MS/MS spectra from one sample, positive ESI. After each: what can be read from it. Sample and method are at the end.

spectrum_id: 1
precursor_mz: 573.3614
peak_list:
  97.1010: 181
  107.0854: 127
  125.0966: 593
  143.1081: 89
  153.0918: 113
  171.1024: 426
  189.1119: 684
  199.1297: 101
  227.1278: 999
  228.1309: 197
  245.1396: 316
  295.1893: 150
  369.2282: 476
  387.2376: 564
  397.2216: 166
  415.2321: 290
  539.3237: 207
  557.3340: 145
Ion formula probably C30H53O10+. Another ion of the same compound would help confirm this. RT = 308 s

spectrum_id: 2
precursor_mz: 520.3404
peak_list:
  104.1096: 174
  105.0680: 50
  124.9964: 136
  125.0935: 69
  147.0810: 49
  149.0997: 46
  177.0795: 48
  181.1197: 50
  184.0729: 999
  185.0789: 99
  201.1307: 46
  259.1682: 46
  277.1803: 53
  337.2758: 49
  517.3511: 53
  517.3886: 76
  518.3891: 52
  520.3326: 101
C26H51NO7P+; most likely C26H50NO7P as [M+H]+. No structure assigned. Class: Glycerophospholipids. RT = 362 s

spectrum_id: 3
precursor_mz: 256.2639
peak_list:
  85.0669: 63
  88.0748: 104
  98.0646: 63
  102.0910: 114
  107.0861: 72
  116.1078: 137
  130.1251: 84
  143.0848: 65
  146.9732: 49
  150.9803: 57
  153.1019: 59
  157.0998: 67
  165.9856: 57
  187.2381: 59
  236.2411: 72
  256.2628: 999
C16H34NO+; most likely C16H33NO as [M+H]+. No structure assigned. RT = 422 s

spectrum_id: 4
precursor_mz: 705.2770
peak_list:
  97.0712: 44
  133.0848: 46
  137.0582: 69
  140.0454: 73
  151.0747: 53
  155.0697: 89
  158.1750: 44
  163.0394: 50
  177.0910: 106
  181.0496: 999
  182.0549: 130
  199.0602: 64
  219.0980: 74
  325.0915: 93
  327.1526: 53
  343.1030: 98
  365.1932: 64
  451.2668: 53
C35H45O15+; most likely C35H44O15 as [M+H]+. No structure assigned. Class: Lignan glycosides. This scan alone may not settle the call. RT = 210 s.
Possible structures for C35H44O15 [M+H]+ (probability): COc1cc(CC(CO)C(CO)Cc2ccc(OC3OC(COC(=O)c4cc(OC)c(O)c(OC)c4)C(O)C(O)C3O)c(OC)c2)ccc1O (in silico) (13%); not listed (87%)

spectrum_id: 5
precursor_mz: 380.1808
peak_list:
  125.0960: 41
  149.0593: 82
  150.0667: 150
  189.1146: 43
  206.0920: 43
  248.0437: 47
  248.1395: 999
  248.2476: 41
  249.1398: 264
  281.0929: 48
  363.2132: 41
Likely CCCCCC(=O)Cc1cnc2ccn(C3OC(CO)C(O)C3O)c(=O)n12 (C18H25N3O6, [M+H]+). Class: Pyrimidine nucleosides. RT = 186 s.
Possible structures for C18H25N3O6 [M+H]+ (probability): CCCCCC(=O)Cc1cnc2ccn(C3OC(CO)C(O)C3O)c(=O)n12 (72%); not listed (28%)

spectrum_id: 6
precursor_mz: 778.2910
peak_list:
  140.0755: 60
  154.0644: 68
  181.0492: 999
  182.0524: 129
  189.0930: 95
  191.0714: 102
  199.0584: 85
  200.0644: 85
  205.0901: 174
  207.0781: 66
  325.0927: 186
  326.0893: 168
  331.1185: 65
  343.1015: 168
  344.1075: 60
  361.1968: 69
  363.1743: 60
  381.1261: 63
Ion formula probably C37H48NO17+. RT = 216 s

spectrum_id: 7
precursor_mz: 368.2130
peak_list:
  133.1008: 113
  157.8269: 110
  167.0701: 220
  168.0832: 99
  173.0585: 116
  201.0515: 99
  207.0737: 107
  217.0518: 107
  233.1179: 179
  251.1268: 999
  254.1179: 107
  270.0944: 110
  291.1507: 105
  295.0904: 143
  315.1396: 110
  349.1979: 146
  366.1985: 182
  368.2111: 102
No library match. No formula scored well. Fragments with one fitting formula: 133.1008 C10H13+. RT = 202 s

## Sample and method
Organism or sample type: Homo sapiens
Instrument: maXis
Study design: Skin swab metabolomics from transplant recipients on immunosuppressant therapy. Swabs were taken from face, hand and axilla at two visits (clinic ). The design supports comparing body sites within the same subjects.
Side: Right
Material: face skin swab
Method: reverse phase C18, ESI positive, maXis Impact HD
Time: clinic visit
Extract: methanol 100%
Clinical group: transplant recipients, chronic illness
Treatment: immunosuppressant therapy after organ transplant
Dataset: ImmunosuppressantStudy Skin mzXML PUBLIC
